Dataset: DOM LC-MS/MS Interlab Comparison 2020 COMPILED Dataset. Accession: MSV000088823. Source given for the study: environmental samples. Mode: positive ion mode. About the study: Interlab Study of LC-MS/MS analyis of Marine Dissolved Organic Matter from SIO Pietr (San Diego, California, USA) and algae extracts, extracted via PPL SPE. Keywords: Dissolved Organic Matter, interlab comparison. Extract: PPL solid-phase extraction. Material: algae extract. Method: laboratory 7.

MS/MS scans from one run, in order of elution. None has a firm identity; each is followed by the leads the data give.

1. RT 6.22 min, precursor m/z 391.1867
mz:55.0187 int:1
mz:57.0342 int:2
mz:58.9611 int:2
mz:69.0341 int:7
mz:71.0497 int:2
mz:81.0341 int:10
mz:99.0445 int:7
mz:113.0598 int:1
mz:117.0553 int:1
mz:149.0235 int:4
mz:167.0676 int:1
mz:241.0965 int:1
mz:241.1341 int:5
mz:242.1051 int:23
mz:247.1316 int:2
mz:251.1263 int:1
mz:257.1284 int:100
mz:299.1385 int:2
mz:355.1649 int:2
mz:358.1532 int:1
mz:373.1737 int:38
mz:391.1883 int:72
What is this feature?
Ion C20H27N2O6+, likely [M+H]+ of C20H26N2O6; structure open.
Peaks: 391.1883 precursor; 257.1284 C15H17N2O2+ loss of C5H10O4; 242.1051 C14H14N2O2+•; 241.1341 C15H17N2O+ loss of C5H10O5; 99.0445 C5H7O2+; 81.0341 C5H5O+; 69.0341 C4H5O+

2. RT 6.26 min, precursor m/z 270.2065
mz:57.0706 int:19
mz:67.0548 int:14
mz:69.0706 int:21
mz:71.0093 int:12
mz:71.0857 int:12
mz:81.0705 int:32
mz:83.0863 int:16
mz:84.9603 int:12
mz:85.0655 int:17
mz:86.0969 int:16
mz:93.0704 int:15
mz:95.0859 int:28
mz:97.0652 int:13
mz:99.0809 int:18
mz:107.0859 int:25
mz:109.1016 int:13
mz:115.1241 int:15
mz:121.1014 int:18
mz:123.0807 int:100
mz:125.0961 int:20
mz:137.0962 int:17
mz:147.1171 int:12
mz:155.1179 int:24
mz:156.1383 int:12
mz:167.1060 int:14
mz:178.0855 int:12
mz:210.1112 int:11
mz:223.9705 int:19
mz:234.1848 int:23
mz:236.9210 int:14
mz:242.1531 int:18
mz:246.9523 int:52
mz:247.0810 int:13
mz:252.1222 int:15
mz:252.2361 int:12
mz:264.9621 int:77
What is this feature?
Best ion formula, uncertain: C15H28NO3+.
Peaks: 156.1383 C9H18NO+ loss of C6H10O2; 147.1171 C11H15+ loss of C4H13NO3; 137.0962 C9H13O+ loss of C6H15NO2; 125.0961 C8H13O+ loss of C7H15NO2; 123.0807 C8H11O+ loss of C7H17NO2; 121.1014 C9H13+ loss of C6H15NO3; 109.1016 C8H13+ loss of C7H15NO3; 107.0859 C8H11+ loss of C7H17NO3; 99.0809 C6H11O+ loss of C9H17NO2; 97.0652 C6H9O+ loss of C9H19NO2; 95.0859 C7H11+ loss of C8H17NO3; 93.0704 C7H9+ loss of C8H19NO3; 85.0655 C5H9O+ loss of C10H19NO2; 83.0863 C6H11+ loss of C9H17NO3; 81.0705 C6H9+ loss of C9H19NO3; 71.0857 C5H11+ loss of C10H17NO3; 69.0706 C5H9+; 67.0548 C5H7+; 57.0706 C4H9+

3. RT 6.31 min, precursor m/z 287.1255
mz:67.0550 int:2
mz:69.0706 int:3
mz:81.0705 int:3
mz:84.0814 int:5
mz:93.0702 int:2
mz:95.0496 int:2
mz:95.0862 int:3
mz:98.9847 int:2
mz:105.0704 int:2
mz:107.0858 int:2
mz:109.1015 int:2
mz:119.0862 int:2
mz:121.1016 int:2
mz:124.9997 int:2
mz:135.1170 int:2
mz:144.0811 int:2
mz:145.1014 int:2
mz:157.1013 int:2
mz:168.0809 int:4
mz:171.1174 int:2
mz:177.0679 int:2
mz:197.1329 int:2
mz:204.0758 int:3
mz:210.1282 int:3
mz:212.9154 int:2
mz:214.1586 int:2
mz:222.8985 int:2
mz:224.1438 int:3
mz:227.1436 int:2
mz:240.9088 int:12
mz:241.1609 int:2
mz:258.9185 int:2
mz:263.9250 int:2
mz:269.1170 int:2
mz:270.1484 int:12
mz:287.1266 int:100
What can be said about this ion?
Low-mass fragments fit 171.1174 C13H15+, 157.1013 C12H13+, 145.1014 C11H13+, 144.0811 C10H10N+, 135.1170 C10H15+, 121.1016 C9H13+, 119.0862 C9H11+, 109.1015 C8H13+, 107.0858 C8H11+, 105.0704 C8H9+, 95.0862 C7H11+, 95.0496 C6H7O+, 93.0702 C7H9+, 84.0814 C5H10N+, 81.0705 C6H9+, 69.0706 C5H9+.

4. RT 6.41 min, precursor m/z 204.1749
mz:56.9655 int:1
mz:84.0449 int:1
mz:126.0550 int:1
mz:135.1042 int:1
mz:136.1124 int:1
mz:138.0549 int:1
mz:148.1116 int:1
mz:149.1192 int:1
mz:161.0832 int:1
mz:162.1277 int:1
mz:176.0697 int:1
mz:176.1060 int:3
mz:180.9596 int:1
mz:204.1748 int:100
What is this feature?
Ion formula C14H22N+; adduct and structure open. Another ion of the same compound would help confirm this.

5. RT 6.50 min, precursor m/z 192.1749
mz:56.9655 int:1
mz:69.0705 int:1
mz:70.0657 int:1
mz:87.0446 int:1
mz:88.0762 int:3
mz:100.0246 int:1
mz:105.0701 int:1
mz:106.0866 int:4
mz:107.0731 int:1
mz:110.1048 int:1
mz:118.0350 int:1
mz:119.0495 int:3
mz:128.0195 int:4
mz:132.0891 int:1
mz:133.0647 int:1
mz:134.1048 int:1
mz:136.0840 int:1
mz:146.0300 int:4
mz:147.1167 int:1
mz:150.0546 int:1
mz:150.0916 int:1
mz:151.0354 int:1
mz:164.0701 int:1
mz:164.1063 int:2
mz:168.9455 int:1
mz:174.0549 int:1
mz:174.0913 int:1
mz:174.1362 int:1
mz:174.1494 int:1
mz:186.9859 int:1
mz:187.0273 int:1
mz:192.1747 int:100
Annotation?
Neutral losses: C2H7N to 147.1167. Low-mass fragments fit 105.0701 C8H9+, 70.0657 C4H8N+, 69.0705 C5H9+.

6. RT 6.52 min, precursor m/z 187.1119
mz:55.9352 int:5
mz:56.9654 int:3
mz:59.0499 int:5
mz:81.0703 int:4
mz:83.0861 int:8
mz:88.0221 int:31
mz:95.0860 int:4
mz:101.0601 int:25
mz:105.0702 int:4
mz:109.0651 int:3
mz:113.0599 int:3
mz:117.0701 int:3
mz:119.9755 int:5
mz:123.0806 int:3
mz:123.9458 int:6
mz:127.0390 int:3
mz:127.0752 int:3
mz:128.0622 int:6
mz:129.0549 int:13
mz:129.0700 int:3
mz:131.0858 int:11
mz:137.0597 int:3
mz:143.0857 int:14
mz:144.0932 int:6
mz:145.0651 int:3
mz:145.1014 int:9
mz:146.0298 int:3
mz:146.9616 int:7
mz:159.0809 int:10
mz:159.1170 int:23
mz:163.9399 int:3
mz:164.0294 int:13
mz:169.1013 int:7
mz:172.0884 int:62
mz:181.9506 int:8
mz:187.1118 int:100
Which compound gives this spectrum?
Best ion formula, uncertain: C13H15O+.
Peaks: 187.1118 precursor; 172.0884 C12H12O+•; 169.1013 C13H13+ loss of H2O; 159.1170 C12H15+ loss of CO; 159.0809 C11H11O+ loss of C2H4; 145.1014 C11H13+ loss of C2H2O; 145.0651 C10H9O+ loss of C3H6; 144.0932 C11H12+•; 143.0857 C11H11+ loss of C2H4O; 131.0858 C10H11+ loss of C3H4O; 129.0700 C10H9+ loss of C3H6O; 128.0622 C10H8+•; 123.0806 C8H11O+ loss of C5H4; 117.0701 C9H9+ loss of C4H6O; 109.0651 C7H9O+ loss of C6H6; 105.0702 C8H9+ loss of C5H6O; 95.0860 C7H11+ loss of C6H4O; 83.0861 C6H11+ loss of C7H4O; 81.0703 C6H9+ loss of C7H6O; 59.0499 C3H7O+ loss of C10H8

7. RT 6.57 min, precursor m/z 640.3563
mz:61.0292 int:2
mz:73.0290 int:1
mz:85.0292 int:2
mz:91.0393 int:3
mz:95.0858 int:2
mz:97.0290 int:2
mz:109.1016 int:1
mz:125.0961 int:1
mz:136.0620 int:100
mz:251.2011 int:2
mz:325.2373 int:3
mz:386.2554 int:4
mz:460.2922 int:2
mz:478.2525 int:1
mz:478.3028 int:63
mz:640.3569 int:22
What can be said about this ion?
Best ion formula, uncertain: C30H50N5O10+.
Peaks: 640.3569 precursor; 136.0620 C5H6N5+

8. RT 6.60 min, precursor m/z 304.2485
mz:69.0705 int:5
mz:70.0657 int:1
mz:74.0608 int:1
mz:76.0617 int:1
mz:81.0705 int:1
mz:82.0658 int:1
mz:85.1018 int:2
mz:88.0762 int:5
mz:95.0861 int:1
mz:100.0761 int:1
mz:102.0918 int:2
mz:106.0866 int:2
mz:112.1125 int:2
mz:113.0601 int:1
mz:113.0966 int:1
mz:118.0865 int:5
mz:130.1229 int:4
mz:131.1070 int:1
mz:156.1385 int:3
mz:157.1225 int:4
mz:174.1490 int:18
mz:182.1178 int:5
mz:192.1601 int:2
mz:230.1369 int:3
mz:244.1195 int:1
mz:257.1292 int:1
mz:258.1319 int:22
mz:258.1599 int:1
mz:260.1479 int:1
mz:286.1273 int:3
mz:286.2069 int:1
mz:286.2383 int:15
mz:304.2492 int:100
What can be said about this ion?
Ion formula C16H34NO4+; adduct and structure open.
Peaks: 304.2492 precursor; 286.2383 C16H32NO3+ loss of H2O; 192.1601 C9H22NO3+ loss of C7H12O; 174.1490 C9H20NO2+ loss of C7H14O2; 157.1225 C9H17O2+ loss of C7H17NO2; 156.1385 C9H18NO+ loss of C7H16O3; 130.1229 C7H16NO+ loss of C9H18O3; 118.0865 C5H12NO2+ loss of C11H22O2; 113.0966 C7H13O+ loss of C9H21NO3; 112.1125 C7H14N+ loss of C9H20O4; 106.0866 C4H12NO2+ loss of C12H22O2; 102.0918 C5H12NO+; 88.0762 C4H10NO+; 85.1018 C6H13+; 70.0657 C4H8N+; 69.0705 C5H9+
